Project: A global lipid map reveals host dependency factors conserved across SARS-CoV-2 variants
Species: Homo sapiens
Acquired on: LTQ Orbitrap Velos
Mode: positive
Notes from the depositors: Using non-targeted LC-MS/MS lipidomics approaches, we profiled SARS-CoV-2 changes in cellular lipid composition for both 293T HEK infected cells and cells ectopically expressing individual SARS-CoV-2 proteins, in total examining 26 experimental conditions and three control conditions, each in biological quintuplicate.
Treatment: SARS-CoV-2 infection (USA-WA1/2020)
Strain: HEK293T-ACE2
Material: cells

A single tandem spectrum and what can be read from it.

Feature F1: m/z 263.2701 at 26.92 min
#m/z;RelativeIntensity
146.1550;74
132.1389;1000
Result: Best ion formula, uncertain: C14H35N2O2+. A better scan would help confirm this. (p = 0.79).
Peaks: 132.1389 = C7H18NO+ | 146.1550 = C8H20NO+
